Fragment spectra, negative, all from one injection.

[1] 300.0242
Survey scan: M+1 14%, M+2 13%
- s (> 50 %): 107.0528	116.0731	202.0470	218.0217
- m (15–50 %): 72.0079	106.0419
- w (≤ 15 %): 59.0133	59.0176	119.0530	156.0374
Precursor loses H3PO4 to 202.0470. Small ions: 72.0079 C2H2NO2-, 59.0133 C2H3O2-. No formula scored well. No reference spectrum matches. Observed at 297 s.

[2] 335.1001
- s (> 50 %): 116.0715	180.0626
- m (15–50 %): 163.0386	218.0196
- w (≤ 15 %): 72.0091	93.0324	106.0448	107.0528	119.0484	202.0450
Small ions: 116.0715 C5H10NO2-. Formula candidates: C14H15N4O6- (86% of fragment height). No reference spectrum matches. Observed at 297 s.

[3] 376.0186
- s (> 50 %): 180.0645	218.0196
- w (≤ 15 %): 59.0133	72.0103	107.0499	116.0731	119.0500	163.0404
Best ion formula, uncertain: C17H15BrNO4-. Much of the strong signal is not assigned to this ion. Observed at 297 s.

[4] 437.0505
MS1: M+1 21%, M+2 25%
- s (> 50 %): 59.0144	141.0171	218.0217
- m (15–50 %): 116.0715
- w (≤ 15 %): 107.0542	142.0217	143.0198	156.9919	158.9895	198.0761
The ion at 218.0217 would be the monomer if this is a proton-bound dimer. Small ions: 116.0715 C5H10NO2-, 59.0144 C2H3O2-. No formula scored well. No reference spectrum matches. Observed at 297 s.

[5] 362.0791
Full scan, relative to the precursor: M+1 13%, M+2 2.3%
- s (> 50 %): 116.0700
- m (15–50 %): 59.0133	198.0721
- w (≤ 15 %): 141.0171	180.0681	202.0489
Small ions: 59.0133 C2H3O2-. No formula scored well. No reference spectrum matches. Observed at 298 s.

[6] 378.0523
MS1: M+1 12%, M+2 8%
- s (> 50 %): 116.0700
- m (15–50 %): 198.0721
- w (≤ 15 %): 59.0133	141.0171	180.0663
Small ions: 59.0133 C2H3O2-. No formula scored well. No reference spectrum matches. Observed at 298 s.

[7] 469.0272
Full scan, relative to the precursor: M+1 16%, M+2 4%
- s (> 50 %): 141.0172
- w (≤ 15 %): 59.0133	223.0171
Likely salt cluster ion: C12H18O12Na5-. (p = 0.92). Observed at 299 s.

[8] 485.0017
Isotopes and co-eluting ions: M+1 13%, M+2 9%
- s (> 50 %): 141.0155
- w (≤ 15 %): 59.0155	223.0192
Likely salt cluster ion: C12H18O12Na4K-. (p = 0.81). Observed at 299 s.

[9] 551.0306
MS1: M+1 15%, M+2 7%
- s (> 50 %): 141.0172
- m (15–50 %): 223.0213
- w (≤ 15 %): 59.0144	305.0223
Likely salt cluster ion: C14H21O14Na6-. (p = 0.94). Observed at 299 s.

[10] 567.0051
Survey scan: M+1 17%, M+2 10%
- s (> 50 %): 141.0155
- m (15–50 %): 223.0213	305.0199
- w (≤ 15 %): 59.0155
Likely salt cluster ion: C12H21O16PNa5-. (p = 0.65). Observed at 299 s.

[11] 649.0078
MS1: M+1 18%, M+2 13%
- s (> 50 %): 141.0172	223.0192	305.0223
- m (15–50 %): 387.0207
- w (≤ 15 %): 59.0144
Likely salt cluster ion: C14H24O18PNa6-. (p = 0.87). Observed at 299 s.

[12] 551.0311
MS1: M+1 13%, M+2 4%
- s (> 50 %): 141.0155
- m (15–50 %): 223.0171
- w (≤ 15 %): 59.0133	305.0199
Likely salt cluster ion: C14H21O14Na6-. (p = 0.94). Observed at 300 s.

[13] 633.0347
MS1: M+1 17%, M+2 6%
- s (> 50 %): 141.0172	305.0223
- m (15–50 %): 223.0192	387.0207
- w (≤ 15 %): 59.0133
Likely salt cluster ion: C16H24O16Na7-. (p = 0.91). Observed at 300 s.

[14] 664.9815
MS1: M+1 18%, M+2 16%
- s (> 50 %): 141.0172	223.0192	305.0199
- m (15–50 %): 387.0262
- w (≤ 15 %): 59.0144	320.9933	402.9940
Likely salt cluster ion: C16H24O16Na5K2-. (p = 0.86). Observed at 300 s.

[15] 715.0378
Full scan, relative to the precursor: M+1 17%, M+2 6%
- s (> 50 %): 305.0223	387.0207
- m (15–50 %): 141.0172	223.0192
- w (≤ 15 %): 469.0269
Likely salt cluster ion: C18H27O18Na8-. (p = 0.83). Observed at 300 s.

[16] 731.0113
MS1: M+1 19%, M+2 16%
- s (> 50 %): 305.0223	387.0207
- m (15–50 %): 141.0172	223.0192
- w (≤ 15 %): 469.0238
Likely salt cluster ion: C16H27O20PNa7-. (p = 0.66). Observed at 300 s.

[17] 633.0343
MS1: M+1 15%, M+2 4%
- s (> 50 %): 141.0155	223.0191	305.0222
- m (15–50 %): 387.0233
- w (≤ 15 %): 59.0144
Likely salt cluster ion: C16H24O16Na7-. (p = 0.91). Observed at 300 s.

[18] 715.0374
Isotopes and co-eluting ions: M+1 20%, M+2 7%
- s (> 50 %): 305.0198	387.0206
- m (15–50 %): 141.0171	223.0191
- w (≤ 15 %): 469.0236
Likely salt cluster ion: C18H27O18Na8-. (p = 0.83). Observed at 300 s.

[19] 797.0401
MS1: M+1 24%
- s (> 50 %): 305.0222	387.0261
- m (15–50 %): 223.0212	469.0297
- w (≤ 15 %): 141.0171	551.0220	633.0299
Likely salt cluster ion: C20H30O20Na9-. (p = 0.83). Observed at 300 s.

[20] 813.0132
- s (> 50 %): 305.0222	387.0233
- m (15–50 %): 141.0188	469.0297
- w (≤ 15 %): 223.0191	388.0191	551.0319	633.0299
Likely salt cluster ion: C20H30O20Na8K-. (p = 0.69). Observed at 300 s.

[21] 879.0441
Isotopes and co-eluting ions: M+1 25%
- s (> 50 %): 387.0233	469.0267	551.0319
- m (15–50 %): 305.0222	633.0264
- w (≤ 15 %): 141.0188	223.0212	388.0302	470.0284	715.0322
Likely salt cluster ion: C22H33O22Na10-. (p = 0.88). Observed at 300 s.

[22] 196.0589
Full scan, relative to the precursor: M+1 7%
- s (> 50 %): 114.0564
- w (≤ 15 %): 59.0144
Small ions: 114.0564 C5H8NO2-, 59.0144 C2H3O2-. No formula scored well. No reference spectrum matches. Observed at 301 s.

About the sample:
Organism: Homo sapiens
Acquired on: ABI Sciex 6600 TripleTOF
Strain: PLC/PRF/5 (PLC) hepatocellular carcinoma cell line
Material: Cultured cells
Genotype: wild type
Sample: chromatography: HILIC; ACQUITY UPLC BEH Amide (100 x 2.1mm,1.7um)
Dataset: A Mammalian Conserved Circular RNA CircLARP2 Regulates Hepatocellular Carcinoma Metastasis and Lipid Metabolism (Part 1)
